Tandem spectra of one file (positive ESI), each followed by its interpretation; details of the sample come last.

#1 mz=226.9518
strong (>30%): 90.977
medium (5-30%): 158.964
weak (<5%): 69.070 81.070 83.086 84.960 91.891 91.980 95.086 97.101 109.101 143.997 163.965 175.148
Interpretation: Likely salt cluster ion: C3HO4F3Na3+. Confidence 0.97. RT 278 s.

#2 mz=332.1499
strong (>30%): 149.060 [C9H9O2+]
medium (5-30%): 105.034 [C7H5O+] 128.954 150.063
weak (<5%): 80.948 90.977 91.892 135.003 170.984 171.813 185.106 290.906 298.673 323.904
Interpretation: Best ion formula, uncertain: C18H22NO5+. Another ion of the same compound would help confirm this. Confidence 0.81. RT 353 s.

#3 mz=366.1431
strong (>30%): 90.977 201.055 [C12H9O3+] 306.110 [C17H17NNaO3+ (loss of CH4N2O)] 366.143 [C18H21N3NaO4+ (precursor)]
medium (5-30%): 52.011 80.948 82.892 131.151 201.177 202.059 220.935 313.198 322.184
Interpretation: Best ion formula, uncertain: C18H21N3NaO4+. Another ion of the same compound would help confirm this. Confidence 0.76. RT 228 s.

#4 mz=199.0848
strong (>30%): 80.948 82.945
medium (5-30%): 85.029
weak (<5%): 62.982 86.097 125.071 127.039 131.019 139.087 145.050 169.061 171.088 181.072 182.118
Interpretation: The ion is C10H12N2NaO+. Another ion of the same compound would help confirm this. Much of the strong signal is not assigned to this ion. RT 22 s.

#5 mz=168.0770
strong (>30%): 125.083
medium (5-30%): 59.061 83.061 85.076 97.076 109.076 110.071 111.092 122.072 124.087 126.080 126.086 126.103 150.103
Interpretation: Best ion formula, uncertain: C7H10N3O2+. Much of the strong signal is not assigned to this ion. RT 475 s.

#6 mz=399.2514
strong (>30%): 55.055 [C4H7+] 57.070 [C4H9+ (piece *CCCC)] 80.948 83.086 [C6H11+] 101.096 [C6H13O+ (piece *CCOCCCC)] 199.074 [C6H16O5P+]
medium (5-30%): 64.978 90.977 91.890 91.893 128.954 194.936 262.923 299.162 [C12H28O6P+ (piece *OP(=O)(OCCOCCCC)OCCOCCCC)]
Interpretation: [M+H]+ of C18H39O7P, probably Tri(butoxyethyl)phosphate, CCCCOCCOP(=O)(OCCOCCCC)OCCOCCCC. Class: Organic phosphoric acids and derivatives. Confidence 0.80. RT 337 s.
Ranked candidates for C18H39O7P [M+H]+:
0.80 Tri(butoxyethyl)phosphate, CCCCOCCOP(=O)(OCCOCCCC)OCCOCCCC
0.04 tris[2-(2-methylpropoxy)ethyl] phosphate, CC(C)COCCOP(=O)(OCCOCC(C)C)OCCOCC(C)C
0.16 other

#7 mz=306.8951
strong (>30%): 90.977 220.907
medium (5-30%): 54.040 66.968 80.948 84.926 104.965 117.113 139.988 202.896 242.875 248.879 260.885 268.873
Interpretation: Likely inorganic or metal-containing ion. Confidence 0.80. RT 501 s.

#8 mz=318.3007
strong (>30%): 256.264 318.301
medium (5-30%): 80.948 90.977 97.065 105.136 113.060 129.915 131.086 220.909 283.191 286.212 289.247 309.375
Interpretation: C18H40NO3+; most likely C18H39NO3 as [M+H]+. No structure assigned. RT 262 s.

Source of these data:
Source: Homo sapiens
MS platform: Q Exactive
Material: serum
Data set: U19 T1000 Serum Untargeted Metabolomics
